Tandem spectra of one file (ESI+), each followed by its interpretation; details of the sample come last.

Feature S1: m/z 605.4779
275.202	2 (C18H27O2+)
293.212	19 (C18H29O3+)
335.179	1
573.572	1
587.466	1 (C37H63O5+ (loss of H2O))
605.480	100 (C37H65O6+ precursor)
Annotation: Best ion formula, uncertain: C37H65O6+. Observed at 8.9 min.

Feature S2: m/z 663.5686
135.118	3
147.117	4 (C11H15+)
161.133	4
175.147	3
179.143	2
215.178	3
243.210	2
257.225	2
277.216	16 (C18H29O2+)
295.226	24 (C18H31O3+)
369.352	100 (C27H45+)
495.265	5
551.329	4
607.392	5
663.568	30 (C45H75O3+ precursor)
Annotation: Ion C45H75O3+, likely [M+H]+ of C45H74O3; structure open. Class: Steroids and steroid derivatives. Observed at 9.4 min.
Chance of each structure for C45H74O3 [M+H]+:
  CCCCCc1oc(CCCCCCC(=O)OC2CCC3(C)C(=CCC4C3CCC3(C)C(C(C)CCCC(C)C)CCC43)C2)c(C)c1C, p=14%
  other, p=86%

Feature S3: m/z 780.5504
146.981	2 (C2H5NaO4P+)
184.073	4
211.205	1 (C14H27O+)
257.209	1
465.398	1
467.408	12
480.412	1
481.418	2
483.428	1
493.342	1
493.424	10
495.437	3 (C29H60NaO4+)
505.421	1
507.429	2
509.445	1
521.453	11 (C31H62NaO4+)
522.456	2
523.471	3
535.470	1
549.483	7
550.495	1
575.502	4
577.520	4
578.519	3
579.525	4
597.485	9
720.581	1
721.479	10 (C39H71NaO8P+ (loss of C3H9N))
745.624	3
763.638	1
780.551	100 (C42H80NNaO8P+ precursor)
Annotation: Probably PC 34:2, C42H80NO8P, as [M+Na]+. Observed at 9.8 min.

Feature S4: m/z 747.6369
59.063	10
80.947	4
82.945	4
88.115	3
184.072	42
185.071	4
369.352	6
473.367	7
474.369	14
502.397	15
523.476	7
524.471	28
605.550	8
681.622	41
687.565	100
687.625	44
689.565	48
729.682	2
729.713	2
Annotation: Tentatively the lipid SM 37:0;O2 (C42H87N2O6P, [M+H]+). Observed at 9.2 min.

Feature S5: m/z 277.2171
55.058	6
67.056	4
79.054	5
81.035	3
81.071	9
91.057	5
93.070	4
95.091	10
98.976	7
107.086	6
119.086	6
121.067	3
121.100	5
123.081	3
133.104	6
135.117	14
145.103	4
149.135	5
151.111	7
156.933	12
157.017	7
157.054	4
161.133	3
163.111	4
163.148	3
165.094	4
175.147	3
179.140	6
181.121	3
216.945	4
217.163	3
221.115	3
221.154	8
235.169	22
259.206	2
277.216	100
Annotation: Ion formula C18H29O2+; adduct and structure open. Observed at 9.5 min.

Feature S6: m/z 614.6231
264.268	90 (C18H34N+)
278.220	2
614.623	100 (C42H80NO+ precursor)
Annotation: Best ion formula, uncertain: C42H80NO+. Observed at 9.0 min.

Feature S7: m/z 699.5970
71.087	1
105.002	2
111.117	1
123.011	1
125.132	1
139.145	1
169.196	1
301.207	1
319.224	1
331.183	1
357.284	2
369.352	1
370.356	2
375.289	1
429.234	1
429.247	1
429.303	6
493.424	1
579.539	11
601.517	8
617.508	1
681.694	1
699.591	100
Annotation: Likely inorganic or metal-containing ion. Observed at 9.1 min.

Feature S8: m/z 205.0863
57.076	2
63.929	4
65.043	3
121.027	13
122.941	2
127.954	4
149.023	100 (C8H5O3+ (loss of C4H8))
149.134	2
163.966	14
169.968	3
170.967	4
186.989	3
187.977	7
Annotation: Likely Monobutyl phthalate, CCCCOC(=O)c1ccccc1C(=O)O or a close isomer (C12H14O4, [M+H-H2O]+). Class: Benzene and substituted derivatives. Observed at 9.6 min.
Chance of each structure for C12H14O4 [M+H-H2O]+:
  Monobutyl phthalate, CCCCOC(=O)c1ccccc1C(=O)O, p=39%
  other, p=61%

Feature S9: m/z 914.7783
201.162	1
267.210	3 (C20H27+)
277.217	4 (C18H29O2+)
285.222	6 (C20H29O+)
313.274	2
339.292	2
551.504	2
569.458	2
575.503	1
577.519	31 (C37H69O4+)
579.532	1
593.461	1
595.472	7
597.488	8 (C39H65O4+)
599.504	5 (C39H67O4+)
601.521	7 (C39H69O4+)
603.534	15 (C39H71O4+)
613.484	2
615.499	33 (C39H67O5+)
617.514	12 (C39H69O5+)
619.473	1
619.529	1
621.491	2
623.503	10
641.513	2 (C41H69O5+)
643.475	1
879.745	50 (C57H99O6+ (loss of H2O + NH3))
896.771	1
897.755	38 (C57H101O7+ (loss of NH3))
914.780	100 (C57H104NO7+ precursor)
Annotation: Best ion formula, uncertain: C57H104NO7+. Observed at 9.5 min.

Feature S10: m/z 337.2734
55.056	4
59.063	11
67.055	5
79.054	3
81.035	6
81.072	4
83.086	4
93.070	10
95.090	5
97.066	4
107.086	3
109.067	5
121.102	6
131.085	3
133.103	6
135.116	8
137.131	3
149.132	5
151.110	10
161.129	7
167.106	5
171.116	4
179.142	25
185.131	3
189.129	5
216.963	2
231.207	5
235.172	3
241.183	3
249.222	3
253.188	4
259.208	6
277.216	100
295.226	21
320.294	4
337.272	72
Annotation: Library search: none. No formula scored well. Losses from the precursor: C3H6 to 295.226. Low-mass fragments fit 121.102 C9H13+, 93.070 C7H9+, 67.055 C5H7+. Observed at 9.5 min.

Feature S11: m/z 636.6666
268.299	25 (C18H38N+)
286.309	4 (C18H40NO+)
296.332	1
355.070	1
368.388	9 (C24H50NO+)
577.126	1
618.653	30 (C42H84NO+ (loss of H2O))
619.636	1
636.664	100 (C42H86NO2+ precursor)
Annotation: [M+H]+ of C42H85NO2; a weak lead is N-[(2S,3R)-3-hydroxyoctadecan-2-yl]tetracosanamide, CCCCCCCCCCCCCCCCCCCCCCCC(=O)NC(C)C(O)CCCCCCCCCCCCCCC or something close to it. Observed at 9.3 min.
Chance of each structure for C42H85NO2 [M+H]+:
  N-[(2S,3R)-3-hydroxyoctadecan-2-yl]tetracosanamide, CCCCCCCCCCCCCCCCCCCCCCCC(=O)NC(C)C(O)CCCCCCCCCCCCCCC, p=53%
  N-(1-hydroxyoctadecan-2-yl)tetracosanamide, CCCCCCCCCCCCCCCCCCCCCCCC(=O)NC(CO)CCCCCCCCCCCCCCCC, p=5%
  other, p=42%

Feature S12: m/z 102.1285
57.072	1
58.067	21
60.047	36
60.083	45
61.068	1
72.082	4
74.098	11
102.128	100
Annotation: Best ion formula, uncertain: C6H16N+. Observed at 9.7 min.

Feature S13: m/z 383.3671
71.090	4
81.071	4 (C6H9+)
91.057	3
95.090	5
97.100	3 (C7H13+)
109.102	3 (C8H13+)
111.116	1 (C8H15+)
119.085	4 (C9H11+)
121.101	2 (C9H13+)
133.100	3
135.116	6 (C10H15+)
137.130	2
145.100	2 (C11H13+)
147.117	10 (C11H15+)
149.132	11 (C11H17+)
159.118	3 (C12H15+)
161.133	17 (C12H17+)
163.148	2 (C12H19+)
165.162	2
175.147	7 (C13H19+)
177.163	2 (C13H21+)
187.146	3
189.162	3
201.168	2
203.175	3
215.178	3
229.197	2 (C17H25+ (loss of C11H22))
247.239	6
273.258	3 (C20H33+ (loss of C8H14))
287.276	1
299.271	2
301.140	27
301.283	1
322.990	3
365.322	4
383.366	100 (C28H47+ precursor)
Annotation: Ion formula C28H47+; adduct and structure open. Class: Steroids and steroid derivatives. Observed at 9.4 min.
Chance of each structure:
  Campesterol, CC(C)C(C)CCC(C)C1CCC2C3CC=C4CC(O)CCC4(C)C3CCC12C as [M+H-H2O]+, p=10%
  C=C1CCC2(C)C(=CCC3C2CCC2(C)C(C(C)CCCC(C)C)CCC32)C1 as [M+H]+, p=7%
  6alpha-hydroxycampestanol, CC(C)C(C)CCC(C)C1CCC2C3CC(O)C4CC(O)CCC4(C)C3CCC12C as [M+H-2H2O]+, p=4%
  other, p=79%

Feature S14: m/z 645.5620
81.075	1
123.116	1
135.117	2 (C10H15+)
137.135	1
147.118	2 (C11H15+)
149.132	2
159.115	1
161.131	2
175.147	1
195.120	1
277.216	10 (C18H29O2+)
287.271	1
289.215	1
337.279	2
357.277	2 (C24H37O2+)
363.307	1
367.335	5 (C27H43+)
369.351	39 (C27H45+)
383.295	1
437.340	2 (C30H45O2+)
461.409	2
493.396	1
627.493	1
643.401	1
645.560	100 (C45H73O2+ precursor)
Annotation: Tentatively the lipid CE 18:4 (C45H72O2, [M+H]+). Observed at 9.1 min.

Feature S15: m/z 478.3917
88.113	100 (C5H14N+)
418.324	4
478.389	80 (C29H52NO4+ precursor)
Annotation: Best ion formula, uncertain: C29H52NO4+. A better scan would help confirm this. Observed at 9.5 min.

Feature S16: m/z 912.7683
88.113	1
339.290	1
575.502	2 (C37H67O4+)
577.521	4 (C37H69O4+)
595.464	1
597.485	3 (C39H65O4+)
599.502	4 (C39H67O4+)
601.519	39 (C39H69O4+)
603.536	18 (C39H71O4+)
613.480	3 (C39H65O5+)
615.499	2
617.442	1
619.468	5
621.487	4
625.518	2 (C41H69O4+)
628.537	1
877.721	1
895.738	12 (C57H99O7+ (loss of NH3))
899.704	36
909.832	1
912.765	100 (C57H102NO7+ precursor)
Annotation: Best ion formula, uncertain: C57H102NO7+. Observed at 9.8 min.

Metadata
Study design: Pregnant sheep were exposed to three doses of bisphenol A (BPA) during gestation, and plasma lipid profiles were compared with untreated controls. The aim is to test whether gestational BPA exposure alters circulating free fatty acids and causes dyslipidemia.
Run type: pooled QC
Study: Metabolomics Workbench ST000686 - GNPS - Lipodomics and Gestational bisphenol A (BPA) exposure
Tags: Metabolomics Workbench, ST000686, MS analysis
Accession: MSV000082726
